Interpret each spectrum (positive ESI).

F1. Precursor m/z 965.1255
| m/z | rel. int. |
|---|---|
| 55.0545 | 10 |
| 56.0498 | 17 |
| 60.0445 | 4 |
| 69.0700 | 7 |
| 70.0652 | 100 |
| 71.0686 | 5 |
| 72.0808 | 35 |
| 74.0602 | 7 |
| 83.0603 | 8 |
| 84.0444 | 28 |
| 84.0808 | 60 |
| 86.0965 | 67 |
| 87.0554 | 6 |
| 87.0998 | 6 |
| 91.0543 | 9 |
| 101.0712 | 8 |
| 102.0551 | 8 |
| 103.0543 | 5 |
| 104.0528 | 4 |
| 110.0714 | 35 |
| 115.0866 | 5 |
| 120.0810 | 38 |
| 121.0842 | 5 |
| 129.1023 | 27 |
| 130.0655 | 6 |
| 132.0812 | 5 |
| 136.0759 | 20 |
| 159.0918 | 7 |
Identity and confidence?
Low-mass fragments fit 110.0714 C5H8N3+, 86.0965 C5H12N+, 84.0808 C5H10N+, 72.0808 C4H10N+, 70.0652 C4H8N+. Commonly read as 110.0714 (histidine immonium), 86.0965 (leucine or isoleucine immonium), 84.0808 (lysine or pipecolate immonium), though other structures fit. Formula: undetermined. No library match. Eluted at 311 s.

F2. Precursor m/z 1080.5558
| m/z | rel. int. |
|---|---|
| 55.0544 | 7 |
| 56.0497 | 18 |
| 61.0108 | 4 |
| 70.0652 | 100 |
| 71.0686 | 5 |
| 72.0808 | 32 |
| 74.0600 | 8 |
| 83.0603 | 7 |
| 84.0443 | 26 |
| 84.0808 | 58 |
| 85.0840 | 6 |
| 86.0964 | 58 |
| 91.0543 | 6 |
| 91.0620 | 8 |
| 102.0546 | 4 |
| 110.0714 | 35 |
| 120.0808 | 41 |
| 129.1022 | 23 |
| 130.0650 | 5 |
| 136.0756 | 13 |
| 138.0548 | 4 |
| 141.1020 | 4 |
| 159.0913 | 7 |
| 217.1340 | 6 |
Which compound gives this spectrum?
Tentative composition C60H74N9O10+. Likely class: Carboxylic acids and derivatives. (p = 0.52). Eluted at 312 s.

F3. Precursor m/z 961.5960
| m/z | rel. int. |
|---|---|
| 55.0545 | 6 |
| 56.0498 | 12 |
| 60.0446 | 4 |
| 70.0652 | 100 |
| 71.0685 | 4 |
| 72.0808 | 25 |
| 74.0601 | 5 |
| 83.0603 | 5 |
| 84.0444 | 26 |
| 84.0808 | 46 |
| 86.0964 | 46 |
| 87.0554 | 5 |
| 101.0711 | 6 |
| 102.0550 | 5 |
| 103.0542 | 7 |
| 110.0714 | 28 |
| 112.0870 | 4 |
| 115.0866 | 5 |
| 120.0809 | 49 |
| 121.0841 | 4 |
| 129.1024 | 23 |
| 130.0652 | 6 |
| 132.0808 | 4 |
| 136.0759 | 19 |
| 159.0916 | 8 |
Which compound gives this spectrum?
Low-mass fragments fit 110.0714 C5H8N3+, 86.0964 C5H12N+, 84.0808 C5H10N+, 84.0444 C4H6NO+, 70.0652 C4H8N+. Commonly read as 110.0714 (histidine immonium), 86.0964 (leucine or isoleucine immonium), 84.0808 (lysine or pipecolate immonium), though other structures fit. Formula: undetermined. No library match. Eluted at 312 s.

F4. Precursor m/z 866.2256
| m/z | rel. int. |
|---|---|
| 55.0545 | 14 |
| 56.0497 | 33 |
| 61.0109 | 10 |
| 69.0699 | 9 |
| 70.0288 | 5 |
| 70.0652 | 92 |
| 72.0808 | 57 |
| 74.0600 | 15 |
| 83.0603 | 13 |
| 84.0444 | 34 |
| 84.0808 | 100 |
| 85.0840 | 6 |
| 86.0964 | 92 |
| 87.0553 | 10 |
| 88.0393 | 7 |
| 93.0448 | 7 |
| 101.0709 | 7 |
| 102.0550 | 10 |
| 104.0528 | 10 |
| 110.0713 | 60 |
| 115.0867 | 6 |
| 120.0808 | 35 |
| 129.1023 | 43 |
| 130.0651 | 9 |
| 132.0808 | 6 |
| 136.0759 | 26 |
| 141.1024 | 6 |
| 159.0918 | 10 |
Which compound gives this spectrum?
Low-mass fragments fit 110.0713 C5H8N3+, 86.0964 C5H12N+, 84.0808 C5H10N+, 72.0808 C4H10N+, 70.0652 C4H8N+. Commonly read as 110.0713 (histidine immonium), 86.0964 (leucine or isoleucine immonium), 84.0808 (lysine or pipecolate immonium), though other structures fit. Formula: undetermined. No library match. Eluted at 312 s.

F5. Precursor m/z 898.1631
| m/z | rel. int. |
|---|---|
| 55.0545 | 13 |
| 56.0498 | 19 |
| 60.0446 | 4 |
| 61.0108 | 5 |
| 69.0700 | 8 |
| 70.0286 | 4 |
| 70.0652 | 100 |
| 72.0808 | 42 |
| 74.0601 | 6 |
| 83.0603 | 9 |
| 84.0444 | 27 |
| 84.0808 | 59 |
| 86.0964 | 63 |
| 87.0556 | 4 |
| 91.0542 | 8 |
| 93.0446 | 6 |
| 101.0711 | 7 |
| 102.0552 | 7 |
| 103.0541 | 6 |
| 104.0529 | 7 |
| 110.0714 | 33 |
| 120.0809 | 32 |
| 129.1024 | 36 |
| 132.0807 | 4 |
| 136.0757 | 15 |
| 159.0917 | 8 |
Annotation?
Low-mass fragments fit 110.0714 C5H8N3+, 86.0964 C5H12N+, 84.0808 C5H10N+, 72.0808 C4H10N+, 70.0652 C4H8N+. Commonly read as 110.0714 (histidine immonium), 86.0964 (leucine or isoleucine immonium), 84.0808 (lysine or pipecolate immonium), though other structures fit. Formula: undetermined. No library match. Eluted at 312 s.

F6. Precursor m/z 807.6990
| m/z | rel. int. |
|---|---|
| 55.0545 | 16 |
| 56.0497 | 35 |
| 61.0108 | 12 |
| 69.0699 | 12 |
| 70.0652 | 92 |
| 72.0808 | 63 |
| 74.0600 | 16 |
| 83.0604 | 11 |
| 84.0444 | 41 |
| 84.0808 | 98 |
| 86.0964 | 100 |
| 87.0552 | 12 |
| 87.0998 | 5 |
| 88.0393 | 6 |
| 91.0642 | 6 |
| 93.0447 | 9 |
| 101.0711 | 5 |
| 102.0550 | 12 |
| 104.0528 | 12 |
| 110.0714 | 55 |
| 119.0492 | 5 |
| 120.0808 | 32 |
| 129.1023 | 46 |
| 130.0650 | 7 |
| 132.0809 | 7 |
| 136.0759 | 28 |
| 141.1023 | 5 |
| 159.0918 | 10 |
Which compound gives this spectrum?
Low-mass fragments fit 110.0714 C5H8N3+, 86.0964 C5H12N+, 84.0808 C5H10N+, 72.0808 C4H10N+, 70.0652 C4H8N+. Commonly read as 110.0714 (histidine immonium), 86.0964 (leucine or isoleucine immonium), 84.0808 (lysine or pipecolate immonium), though other structures fit. Formula: undetermined. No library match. Eluted at 312 s.

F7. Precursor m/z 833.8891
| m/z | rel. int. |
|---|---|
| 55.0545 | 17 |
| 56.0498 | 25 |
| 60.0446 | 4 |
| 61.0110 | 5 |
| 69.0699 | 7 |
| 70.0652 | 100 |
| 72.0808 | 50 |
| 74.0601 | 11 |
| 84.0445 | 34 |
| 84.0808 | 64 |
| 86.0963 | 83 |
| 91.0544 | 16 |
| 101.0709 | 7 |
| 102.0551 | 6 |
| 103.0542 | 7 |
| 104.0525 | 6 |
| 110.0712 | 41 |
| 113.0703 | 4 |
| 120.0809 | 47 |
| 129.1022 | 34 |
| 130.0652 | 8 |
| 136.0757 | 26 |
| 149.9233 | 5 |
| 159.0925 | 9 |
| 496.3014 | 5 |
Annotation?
Low-mass fragments fit 110.0712 C5H8N3+, 86.0963 C5H12N+, 84.0808 C5H10N+, 72.0808 C4H10N+, 70.0652 C4H8N+. Commonly read as 110.0712 (histidine immonium), 86.0963 (leucine or isoleucine immonium), 84.0808 (lysine or pipecolate immonium), though other structures fit. Formula: undetermined. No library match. Eluted at 313 s.

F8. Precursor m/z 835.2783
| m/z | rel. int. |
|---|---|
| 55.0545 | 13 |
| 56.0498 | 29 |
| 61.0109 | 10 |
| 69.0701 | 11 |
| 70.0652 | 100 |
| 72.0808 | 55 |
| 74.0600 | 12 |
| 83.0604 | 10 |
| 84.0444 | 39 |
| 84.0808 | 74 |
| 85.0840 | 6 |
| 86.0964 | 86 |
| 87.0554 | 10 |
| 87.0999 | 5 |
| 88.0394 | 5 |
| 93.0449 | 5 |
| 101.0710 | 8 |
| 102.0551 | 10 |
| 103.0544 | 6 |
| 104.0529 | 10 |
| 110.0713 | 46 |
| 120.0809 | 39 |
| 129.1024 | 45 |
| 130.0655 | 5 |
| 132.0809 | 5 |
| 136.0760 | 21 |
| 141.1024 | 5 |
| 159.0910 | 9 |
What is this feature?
Low-mass fragments fit 110.0713 C5H8N3+, 86.0964 C5H12N+, 84.0808 C5H10N+, 72.0808 C4H10N+, 70.0652 C4H8N+. Commonly read as 110.0713 (histidine immonium), 86.0964 (leucine or isoleucine immonium), 84.0808 (lysine or pipecolate immonium), though other structures fit. Formula: undetermined. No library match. Eluted at 313 s.

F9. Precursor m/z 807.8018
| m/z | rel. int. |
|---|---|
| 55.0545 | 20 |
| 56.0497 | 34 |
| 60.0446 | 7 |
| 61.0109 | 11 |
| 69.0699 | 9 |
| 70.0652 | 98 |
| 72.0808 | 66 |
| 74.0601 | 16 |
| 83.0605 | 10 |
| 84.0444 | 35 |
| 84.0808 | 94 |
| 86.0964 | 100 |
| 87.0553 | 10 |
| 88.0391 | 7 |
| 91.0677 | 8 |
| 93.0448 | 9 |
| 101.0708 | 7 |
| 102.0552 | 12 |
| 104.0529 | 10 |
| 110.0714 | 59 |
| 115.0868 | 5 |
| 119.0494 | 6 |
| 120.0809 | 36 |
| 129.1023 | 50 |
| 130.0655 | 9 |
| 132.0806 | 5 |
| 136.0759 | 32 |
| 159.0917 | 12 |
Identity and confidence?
Low-mass fragments fit 110.0714 C5H8N3+, 86.0964 C5H12N+, 84.0808 C5H10N+, 72.0808 C4H10N+, 70.0652 C4H8N+. Commonly read as 110.0714 (histidine immonium), 86.0964 (leucine or isoleucine immonium), 84.0808 (lysine or pipecolate immonium), though other structures fit. Formula: undetermined. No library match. Eluted at 313 s.

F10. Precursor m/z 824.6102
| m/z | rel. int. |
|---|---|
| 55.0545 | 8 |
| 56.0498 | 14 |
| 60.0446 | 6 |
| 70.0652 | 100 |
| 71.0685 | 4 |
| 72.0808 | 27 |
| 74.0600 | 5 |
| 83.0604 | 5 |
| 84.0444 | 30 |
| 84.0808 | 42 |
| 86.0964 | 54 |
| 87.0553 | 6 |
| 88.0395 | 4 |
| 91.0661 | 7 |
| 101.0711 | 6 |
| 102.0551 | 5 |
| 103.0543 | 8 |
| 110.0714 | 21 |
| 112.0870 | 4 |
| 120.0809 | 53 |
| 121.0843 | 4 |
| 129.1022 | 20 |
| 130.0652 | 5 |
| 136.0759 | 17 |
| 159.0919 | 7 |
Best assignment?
Low-mass fragments fit 86.0964 C5H12N+, 84.0808 C5H10N+, 84.0444 C4H6NO+, 72.0808 C4H10N+, 70.0652 C4H8N+. Commonly read as 86.0964 (leucine or isoleucine immonium), 84.0808 (lysine or pipecolate immonium), 84.0444 (glutamate or glutamine fragment), though other structures fit. Formula: undetermined. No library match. Eluted at 313 s.

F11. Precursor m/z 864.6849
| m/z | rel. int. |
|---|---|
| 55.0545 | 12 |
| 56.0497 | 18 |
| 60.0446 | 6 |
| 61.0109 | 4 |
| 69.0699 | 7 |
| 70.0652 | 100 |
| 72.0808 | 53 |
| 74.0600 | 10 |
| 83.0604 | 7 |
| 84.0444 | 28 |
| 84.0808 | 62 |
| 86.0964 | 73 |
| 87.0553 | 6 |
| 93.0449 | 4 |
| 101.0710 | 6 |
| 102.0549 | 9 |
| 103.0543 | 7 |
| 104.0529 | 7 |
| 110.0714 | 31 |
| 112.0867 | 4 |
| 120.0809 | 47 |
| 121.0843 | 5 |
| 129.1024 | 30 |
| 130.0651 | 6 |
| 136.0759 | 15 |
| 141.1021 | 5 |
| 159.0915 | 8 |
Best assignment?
Low-mass fragments fit 110.0714 C5H8N3+, 86.0964 C5H12N+, 84.0808 C5H10N+, 72.0808 C4H10N+, 70.0652 C4H8N+. Commonly read as 110.0714 (histidine immonium), 86.0964 (leucine or isoleucine immonium), 84.0808 (lysine or pipecolate immonium), though other structures fit. Formula: undetermined. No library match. Eluted at 313 s.

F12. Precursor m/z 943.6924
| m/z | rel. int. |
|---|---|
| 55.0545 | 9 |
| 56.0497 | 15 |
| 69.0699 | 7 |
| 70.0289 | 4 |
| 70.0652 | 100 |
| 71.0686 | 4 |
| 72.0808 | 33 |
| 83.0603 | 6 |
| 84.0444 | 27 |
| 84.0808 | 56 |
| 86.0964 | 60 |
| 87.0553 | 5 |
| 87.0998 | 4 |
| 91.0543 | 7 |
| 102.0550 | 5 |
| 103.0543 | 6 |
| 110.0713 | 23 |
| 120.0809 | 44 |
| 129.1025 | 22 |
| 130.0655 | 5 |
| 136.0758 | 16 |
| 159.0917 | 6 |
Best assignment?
Low-mass fragments fit 86.0964 C5H12N+, 84.0808 C5H10N+, 84.0444 C4H6NO+, 72.0808 C4H10N+, 70.0652 C4H8N+. Commonly read as 86.0964 (leucine or isoleucine immonium), 84.0808 (lysine or pipecolate immonium), 84.0444 (glutamate or glutamine fragment), though other structures fit. Formula: undetermined. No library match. Eluted at 314 s.

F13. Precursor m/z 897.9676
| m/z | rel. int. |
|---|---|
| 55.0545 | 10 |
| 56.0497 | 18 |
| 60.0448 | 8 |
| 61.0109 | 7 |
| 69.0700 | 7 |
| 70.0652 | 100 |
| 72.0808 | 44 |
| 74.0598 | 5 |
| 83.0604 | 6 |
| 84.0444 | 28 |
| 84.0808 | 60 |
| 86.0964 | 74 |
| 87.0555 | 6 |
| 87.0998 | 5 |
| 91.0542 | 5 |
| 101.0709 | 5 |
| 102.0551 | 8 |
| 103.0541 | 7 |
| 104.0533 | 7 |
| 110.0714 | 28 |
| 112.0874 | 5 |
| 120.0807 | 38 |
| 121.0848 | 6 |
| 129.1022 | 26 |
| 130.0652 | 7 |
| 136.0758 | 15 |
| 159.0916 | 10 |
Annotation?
Low-mass fragments fit 110.0714 C5H8N3+, 86.0964 C5H12N+, 84.0808 C5H10N+, 72.0808 C4H10N+, 70.0652 C4H8N+. Commonly read as 110.0714 (histidine immonium), 86.0964 (leucine or isoleucine immonium), 84.0808 (lysine or pipecolate immonium), though other structures fit. Formula: undetermined. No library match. Eluted at 314 s.

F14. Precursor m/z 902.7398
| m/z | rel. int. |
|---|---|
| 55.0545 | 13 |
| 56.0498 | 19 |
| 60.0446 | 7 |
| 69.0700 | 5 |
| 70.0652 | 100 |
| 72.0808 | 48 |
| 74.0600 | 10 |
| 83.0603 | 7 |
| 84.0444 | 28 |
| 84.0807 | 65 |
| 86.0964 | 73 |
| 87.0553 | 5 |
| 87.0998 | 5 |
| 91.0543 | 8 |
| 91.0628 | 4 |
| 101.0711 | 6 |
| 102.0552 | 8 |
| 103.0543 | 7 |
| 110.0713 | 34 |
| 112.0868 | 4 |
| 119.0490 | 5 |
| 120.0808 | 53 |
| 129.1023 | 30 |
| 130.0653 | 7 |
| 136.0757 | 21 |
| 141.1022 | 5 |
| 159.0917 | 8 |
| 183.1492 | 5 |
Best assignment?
Low-mass fragments fit 110.0713 C5H8N3+, 86.0964 C5H12N+, 84.0807 C5H10N+, 72.0808 C4H10N+, 70.0652 C4H8N+. Commonly read as 110.0713 (histidine immonium), 86.0964 (leucine or isoleucine immonium), 84.0807 (lysine or pipecolate immonium), though other structures fit. Formula: undetermined. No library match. Eluted at 314 s.

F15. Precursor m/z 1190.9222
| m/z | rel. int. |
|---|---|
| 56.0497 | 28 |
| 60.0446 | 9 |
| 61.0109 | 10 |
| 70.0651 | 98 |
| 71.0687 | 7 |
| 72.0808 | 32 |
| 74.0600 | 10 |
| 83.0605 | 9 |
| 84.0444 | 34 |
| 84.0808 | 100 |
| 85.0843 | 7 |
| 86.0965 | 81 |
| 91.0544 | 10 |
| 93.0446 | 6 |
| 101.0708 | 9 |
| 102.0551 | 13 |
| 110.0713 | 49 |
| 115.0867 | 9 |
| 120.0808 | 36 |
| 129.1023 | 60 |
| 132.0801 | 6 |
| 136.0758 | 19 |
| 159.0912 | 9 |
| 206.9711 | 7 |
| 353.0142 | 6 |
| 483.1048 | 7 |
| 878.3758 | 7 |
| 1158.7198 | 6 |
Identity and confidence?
Low-mass fragments fit 110.0713 C5H8N3+, 86.0965 C5H12N+, 84.0808 C5H10N+, 84.0444 C4H6NO+, 70.0651 C4H8N+. Commonly read as 110.0713 (histidine immonium), 86.0965 (leucine or isoleucine immonium), 84.0808 (lysine or pipecolate immonium), though other structures fit. Formula: undetermined. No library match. Eluted at 315 s.

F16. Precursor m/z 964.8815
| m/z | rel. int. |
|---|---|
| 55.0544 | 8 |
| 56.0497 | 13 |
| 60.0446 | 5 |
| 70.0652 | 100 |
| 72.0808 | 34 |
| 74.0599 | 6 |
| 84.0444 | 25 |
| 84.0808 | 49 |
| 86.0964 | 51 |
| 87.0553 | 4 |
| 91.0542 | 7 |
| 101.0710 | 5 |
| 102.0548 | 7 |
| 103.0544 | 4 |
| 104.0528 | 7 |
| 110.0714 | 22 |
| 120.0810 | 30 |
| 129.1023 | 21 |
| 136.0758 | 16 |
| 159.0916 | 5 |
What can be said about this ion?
Low-mass fragments fit 86.0964 C5H12N+, 84.0808 C5H10N+, 84.0444 C4H6NO+, 72.0808 C4H10N+, 70.0652 C4H8N+. Commonly read as 86.0964 (leucine or isoleucine immonium), 84.0808 (lysine or pipecolate immonium), 84.0444 (glutamate or glutamine fragment), though other structures fit. Formula: undetermined. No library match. Eluted at 315 s.

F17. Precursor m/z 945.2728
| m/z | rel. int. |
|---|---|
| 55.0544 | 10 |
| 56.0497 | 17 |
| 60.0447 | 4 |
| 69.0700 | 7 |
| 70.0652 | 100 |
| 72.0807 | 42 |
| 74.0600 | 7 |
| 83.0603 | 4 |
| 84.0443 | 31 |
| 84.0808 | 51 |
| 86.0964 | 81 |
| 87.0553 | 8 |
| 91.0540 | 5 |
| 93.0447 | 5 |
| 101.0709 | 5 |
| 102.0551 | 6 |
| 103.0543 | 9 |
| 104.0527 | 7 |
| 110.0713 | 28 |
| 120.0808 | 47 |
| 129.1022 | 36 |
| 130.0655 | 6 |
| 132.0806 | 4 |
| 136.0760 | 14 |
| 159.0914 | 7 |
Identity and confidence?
Low-mass fragments fit 86.0964 C5H12N+, 84.0808 C5H10N+, 84.0443 C4H6NO+, 72.0807 C4H10N+, 70.0652 C4H8N+. Commonly read as 86.0964 (leucine or isoleucine immonium), 84.0808 (lysine or pipecolate immonium), 84.0443 (glutamate or glutamine fragment), though other structures fit. Formula: undetermined. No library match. Eluted at 315 s.

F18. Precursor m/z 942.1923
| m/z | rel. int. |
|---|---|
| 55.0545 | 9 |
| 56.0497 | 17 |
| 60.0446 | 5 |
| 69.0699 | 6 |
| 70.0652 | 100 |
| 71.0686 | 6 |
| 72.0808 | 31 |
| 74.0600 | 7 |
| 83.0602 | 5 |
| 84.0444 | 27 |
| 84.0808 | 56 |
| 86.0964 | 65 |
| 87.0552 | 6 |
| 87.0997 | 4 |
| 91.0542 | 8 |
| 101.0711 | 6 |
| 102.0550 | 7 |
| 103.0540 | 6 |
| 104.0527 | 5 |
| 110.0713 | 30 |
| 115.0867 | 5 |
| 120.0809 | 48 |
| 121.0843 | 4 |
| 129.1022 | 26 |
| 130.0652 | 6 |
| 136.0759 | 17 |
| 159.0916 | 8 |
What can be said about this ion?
Low-mass fragments fit 110.0713 C5H8N3+, 86.0964 C5H12N+, 84.0808 C5H10N+, 72.0808 C4H10N+, 70.0652 C4H8N+. Commonly read as 110.0713 (histidine immonium), 86.0964 (leucine or isoleucine immonium), 84.0808 (lysine or pipecolate immonium), though other structures fit. Formula: undetermined. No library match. Eluted at 316 s.

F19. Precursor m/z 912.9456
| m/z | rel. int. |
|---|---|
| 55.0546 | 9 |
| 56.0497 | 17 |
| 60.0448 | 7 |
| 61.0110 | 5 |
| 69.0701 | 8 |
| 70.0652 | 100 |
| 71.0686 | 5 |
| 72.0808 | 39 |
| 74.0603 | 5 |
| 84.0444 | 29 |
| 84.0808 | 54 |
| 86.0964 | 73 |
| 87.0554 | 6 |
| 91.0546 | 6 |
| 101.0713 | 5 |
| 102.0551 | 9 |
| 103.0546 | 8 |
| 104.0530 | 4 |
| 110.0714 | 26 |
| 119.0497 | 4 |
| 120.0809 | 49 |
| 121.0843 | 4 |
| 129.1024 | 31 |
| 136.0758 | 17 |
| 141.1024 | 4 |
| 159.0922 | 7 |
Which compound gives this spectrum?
Low-mass fragments fit 86.0964 C5H12N+, 84.0808 C5H10N+, 84.0444 C4H6NO+, 72.0808 C4H10N+, 70.0652 C4H8N+. Commonly read as 86.0964 (leucine or isoleucine immonium), 84.0808 (lysine or pipecolate immonium), 84.0444 (glutamate or glutamine fragment), though other structures fit. Formula: undetermined. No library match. Eluted at 316 s.

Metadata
Organism: Mus musculus
MS platform: Q Exactive
Preparation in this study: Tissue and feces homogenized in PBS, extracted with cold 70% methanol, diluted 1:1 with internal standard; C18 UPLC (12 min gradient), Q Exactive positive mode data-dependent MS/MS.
Material: liver
Extract: 70% methanol
Project: BAAT knockout mouse metabolome
